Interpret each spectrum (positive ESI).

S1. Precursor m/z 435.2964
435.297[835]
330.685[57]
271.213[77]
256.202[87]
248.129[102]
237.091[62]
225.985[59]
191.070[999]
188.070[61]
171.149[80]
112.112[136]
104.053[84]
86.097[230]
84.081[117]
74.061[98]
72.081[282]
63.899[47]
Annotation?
Ranked ion formulas (unconfirmed): C23H39N4O4+ (score 0.63, explains 83%). Top candidate: [M+H]+ of C23H38N4O4. If C23H39N4O4+: main product ions: 271.213 C13H27N4O2+, 256.202 C13H26N3O2+, 248.129 C14H18NO3+, 237.091 C16H13O2+, 191.070 C11H11O3+, 188.070 C11H10NO2+, 171.149 C9H19N2O+, 112.112 C7H14N+, 86.097 C5H12N+, 84.081 C5H10N+, 74.061 C3H8NO+, 72.081 C4H10N+. Retention 0.8 min.

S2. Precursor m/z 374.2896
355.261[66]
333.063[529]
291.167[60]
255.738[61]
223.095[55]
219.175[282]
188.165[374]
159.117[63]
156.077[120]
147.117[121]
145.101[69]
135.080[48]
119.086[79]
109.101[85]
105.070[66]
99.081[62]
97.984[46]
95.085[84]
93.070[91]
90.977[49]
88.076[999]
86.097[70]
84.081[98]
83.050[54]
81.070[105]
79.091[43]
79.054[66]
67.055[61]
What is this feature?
Tentative composition C20H40NO5+. Retention 4.0 min.
Fragment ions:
67.055 = C5H7+
79.054 = C6H7+
81.070 = C6H9+
83.050 = C5H7O+
93.070 = C7H9+
95.085 = C7H11+
99.081 = C6H11O+
105.070 = C8H9+
109.101 = C8H13+
119.086 = C9H11+
135.080 = C9H11O+
145.101 = C11H13+
147.117 = C11H15+
159.117 = C12H15+
188.165 = C10H22NO2+ loss of C10H18O3

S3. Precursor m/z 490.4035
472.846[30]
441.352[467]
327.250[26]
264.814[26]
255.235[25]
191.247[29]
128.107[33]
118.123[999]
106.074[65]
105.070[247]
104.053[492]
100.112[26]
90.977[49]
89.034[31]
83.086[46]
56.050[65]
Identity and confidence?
By mass alone: 118.123 C6H16NO+, 105.070 C8H9+, 56.050 C3H6N+. Retention 7.5 min.

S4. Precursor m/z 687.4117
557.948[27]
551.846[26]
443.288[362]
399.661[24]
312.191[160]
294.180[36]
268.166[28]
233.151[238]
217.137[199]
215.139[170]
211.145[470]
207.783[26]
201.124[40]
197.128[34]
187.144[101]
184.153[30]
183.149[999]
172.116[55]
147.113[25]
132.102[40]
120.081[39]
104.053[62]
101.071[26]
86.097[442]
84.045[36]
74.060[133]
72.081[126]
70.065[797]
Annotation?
Ion C32H59N6O8S+, likely [M+H]+ of C32H58N6O8S; structure open. Retention 3.7 min.
Fragment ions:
70.065 = C4H8N+
72.081 = C4H10N+
74.060 = C3H8NO+
86.097 = C5H12N+
104.053 = C4H10NS+
172.116 = C9H18NS+
183.149 = C10H19N2O+
187.144 = C9H19N2O2+
211.145 = C11H19N2O2+
215.139 = C10H19N2O3+
217.137 = C10H21N2OS+
443.288 = C21H39N4O6+

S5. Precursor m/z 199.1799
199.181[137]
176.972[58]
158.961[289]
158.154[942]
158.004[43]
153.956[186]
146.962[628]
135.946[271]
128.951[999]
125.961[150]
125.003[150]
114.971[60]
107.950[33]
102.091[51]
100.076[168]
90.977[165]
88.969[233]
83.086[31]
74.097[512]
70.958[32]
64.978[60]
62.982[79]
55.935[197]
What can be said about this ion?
Tentative composition C11H23N2O+. Some main peaks are unassigned, so the spectrum may be mixed. Retention 6.0 min.

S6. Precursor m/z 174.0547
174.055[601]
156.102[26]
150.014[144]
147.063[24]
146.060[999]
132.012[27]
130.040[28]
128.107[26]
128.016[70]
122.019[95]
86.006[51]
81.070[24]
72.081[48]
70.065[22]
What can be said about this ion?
Ion C10H8NO2+, likely [M+H]+ of C10H7NO2; structure open. This scan alone may not settle the call. Retention 1.1 min.
Fragment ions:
146.060 = C9H8NO+ loss of CO
174.055 = C10H8NO2+ (precursor)

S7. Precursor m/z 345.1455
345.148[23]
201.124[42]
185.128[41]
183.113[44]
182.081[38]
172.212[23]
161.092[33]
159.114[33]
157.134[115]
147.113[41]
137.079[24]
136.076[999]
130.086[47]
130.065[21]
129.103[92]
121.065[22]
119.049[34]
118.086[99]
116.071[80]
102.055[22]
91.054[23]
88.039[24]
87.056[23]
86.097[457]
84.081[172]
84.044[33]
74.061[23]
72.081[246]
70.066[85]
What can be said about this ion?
[M+H]+ of C18H20N2O5; a weak lead is Tyr-Tyr, NC(Cc1ccc(O)cc1)C(=O)NC(Cc1ccc(O)cc1)C(=O)O or something close to it. Class: Carboxylic acids and derivatives. Retention 0.9 min.
Fragment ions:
70.066 = C4H8N+
72.081 = C4H10N+
84.081 = C5H10N+
86.097 = C5H12N+
116.071 = C5H10NO2+
118.086 = C5H12NO2+
129.103 = C6H13N2O+
130.086 = C6H12NO2+
136.076 = C8H10NO+
147.113 = C6H15N2O2+ loss of C12H6O3
183.113 = C9H15N2O2+ loss of C9H6O3
345.148 = C18H21N2O5+ (precursor)
Possible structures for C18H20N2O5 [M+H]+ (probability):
Tyr-Tyr, NC(Cc1ccc(O)cc1)C(=O)NC(Cc1ccc(O)cc1)C(=O)O (69%)
not listed (31%)

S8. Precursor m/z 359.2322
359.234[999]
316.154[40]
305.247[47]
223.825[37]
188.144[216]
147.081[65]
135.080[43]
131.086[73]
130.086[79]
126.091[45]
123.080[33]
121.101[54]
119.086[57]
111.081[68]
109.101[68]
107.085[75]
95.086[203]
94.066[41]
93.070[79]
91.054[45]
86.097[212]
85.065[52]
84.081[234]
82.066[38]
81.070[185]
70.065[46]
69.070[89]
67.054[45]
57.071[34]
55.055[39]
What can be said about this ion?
Ranked ion formulas (unconfirmed): C21H31N2O3+ (score 0.50, explains 96%). Top candidate: [M+H]+ of C21H30N2O3. If C21H31N2O3+: fragment formulas: 188.144 C13H18N+, 147.081 C10H11O+, 135.080 C9H11O+, 131.086 C10H11+, 130.086 C6H12NO2+, 126.091 C7H12NO+, 123.080 C8H11O+, 121.101 C9H13+, 119.086 C9H11+, 111.081 C7H11O+, 109.101 C8H13+, 107.085 C8H11+, 95.086 C7H11+, 94.066 C6H8N+, 93.070 C7H9+, 91.054 C7H7+, 86.097 C5H12N+, 85.065 C5H9O+, 84.081 C5H10N+, 82.066 C5H8N+, 81.070 C6H9+, 70.065 C4H8N+, 69.070 C5H9+, 67.054 C5H7+, 57.071 C4H9+, 55.055 C4H7+. Retention 3.6 min.

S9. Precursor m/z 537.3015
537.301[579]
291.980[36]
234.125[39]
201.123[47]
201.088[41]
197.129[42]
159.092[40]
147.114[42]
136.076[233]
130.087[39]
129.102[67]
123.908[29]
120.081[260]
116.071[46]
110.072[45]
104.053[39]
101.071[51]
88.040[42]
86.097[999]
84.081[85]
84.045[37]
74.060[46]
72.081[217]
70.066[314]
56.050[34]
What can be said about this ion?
Tentative composition C23H42N6NaO7+. The call may need more than this one scan. Retention 3.2 min.
Fragment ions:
70.066 = C4H8N+
72.081 = C4H10N+
74.060 = C3H8NO+
84.081 = C5H10N+
86.097 = C5H12N+
88.040 = C3H6NO2+
101.071 = C4H9N2O+
110.072 = C5H8N3+
116.071 = C5H10NO2+
120.081 = C8H10N+
129.102 = C6H13N2O+
136.076 = C8H10NO+
159.092 = C10H11N2+
197.129 = C10H17N2O2+
201.123 = C9H17N2O3+
537.301 = C23H42N6NaO7+ (precursor)

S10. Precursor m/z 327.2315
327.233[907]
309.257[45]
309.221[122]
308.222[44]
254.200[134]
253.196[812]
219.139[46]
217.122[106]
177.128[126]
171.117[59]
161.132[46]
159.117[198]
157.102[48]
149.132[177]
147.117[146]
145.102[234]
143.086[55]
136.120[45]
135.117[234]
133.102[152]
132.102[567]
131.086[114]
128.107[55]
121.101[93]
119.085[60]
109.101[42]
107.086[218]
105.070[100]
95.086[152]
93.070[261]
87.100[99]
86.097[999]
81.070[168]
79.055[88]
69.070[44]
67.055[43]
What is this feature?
Precursor loses H2O to 309.221. By mass alone: 171.117 C13H15+, 159.117 C12H15+, 149.132 C11H17+, 147.117 C11H15+, 145.102 C11H13+, 143.086 C11H11+, 135.117 C10H15+, 133.102 C10H13+, 131.086 C10H11+, 121.101 C9H13+, 119.085 C9H11+, 107.086 C8H11+, 105.070 C8H9+, 95.086 C7H11+, 93.070 C7H9+, 86.097 C5H12N+, 81.070 C6H9+, 79.055 C6H7+. Often a marker: 86.097 (leucine or isoleucine immonium); isomers are possible. Retention 4.5 min.

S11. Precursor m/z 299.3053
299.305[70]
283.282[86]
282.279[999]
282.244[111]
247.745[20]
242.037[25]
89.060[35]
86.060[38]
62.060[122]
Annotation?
Ion C18H39N2O+, likely [M+H]+ of C18H38N2O; structure open. Retention 6.1 min.
Fragment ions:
62.060 = C2H8NO+
282.279 = C18H36NO+ loss of NH3
299.305 = C18H39N2O+ (precursor)
Possible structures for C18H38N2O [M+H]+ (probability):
N-(2-aminoethyl)hexadecanamide, CCCCCCCCCCCCCCCC(=O)NCCN (45%)
not listed (55%)

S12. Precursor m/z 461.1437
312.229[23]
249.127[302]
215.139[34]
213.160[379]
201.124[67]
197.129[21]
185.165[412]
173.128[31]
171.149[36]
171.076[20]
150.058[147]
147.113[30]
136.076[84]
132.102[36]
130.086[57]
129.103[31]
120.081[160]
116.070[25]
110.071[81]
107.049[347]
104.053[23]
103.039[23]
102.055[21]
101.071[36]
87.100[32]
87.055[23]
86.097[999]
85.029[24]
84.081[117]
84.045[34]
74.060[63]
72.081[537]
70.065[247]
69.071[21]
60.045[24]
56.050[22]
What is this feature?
By mass alone: 136.076 C8H10NO+, 130.086 C6H12NO2+, 120.081 C8H10N+, 110.071 C5H8N3+, 107.049 C7H7O+, 86.097 C5H12N+, 84.081 C5H10N+, 74.060 C3H8NO+, 72.081 C4H10N+, 70.065 C4H8N+. Often a marker: 120.081 (phenylalanine immonium), 86.097 (leucine or isoleucine immonium), 70.065 (proline immonium); isomers are possible. Retention 2.8 min.

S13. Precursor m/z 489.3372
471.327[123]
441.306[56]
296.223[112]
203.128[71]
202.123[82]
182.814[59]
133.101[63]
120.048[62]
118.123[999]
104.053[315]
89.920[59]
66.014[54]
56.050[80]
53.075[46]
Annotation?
Precursor loses H2O to 471.327. By mass alone: 133.101 C10H13+, 118.123 C6H16NO+, 56.050 C3H6N+. Retention 5.6 min.

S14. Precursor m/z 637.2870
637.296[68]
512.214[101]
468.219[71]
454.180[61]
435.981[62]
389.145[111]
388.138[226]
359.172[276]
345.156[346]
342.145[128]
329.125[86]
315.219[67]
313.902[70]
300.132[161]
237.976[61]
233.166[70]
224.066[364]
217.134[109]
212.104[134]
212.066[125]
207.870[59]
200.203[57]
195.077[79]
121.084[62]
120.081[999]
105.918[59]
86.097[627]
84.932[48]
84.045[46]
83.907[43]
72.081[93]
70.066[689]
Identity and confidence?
Tentative composition C33H41N4O9+. Retention 3.8 min.
Fragment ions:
70.066 = C4H8N+
72.081 = C4H10N+
84.045 = C4H6NO+
86.097 = C5H12N+
120.081 = C8H10N+
195.077 = C9H11N2O3+
212.066 = C8H10N3O4+
212.104 = C9H14N3O3+
217.134 = C13H17N2O+
224.066 = C9H10N3O4+
233.166 = C14H21N2O+
300.132 = C13H20N2O6+•
315.219 = C18H27N4O+
342.145 = C18H20N3O4+
359.172 = C18H23N4O4+
388.138 = C18H20N4O6+•
389.145 = C18H21N4O6+
468.219 = C30H30NO4+ loss of C3H11N3O5
512.214 = C27H32N2O8+•
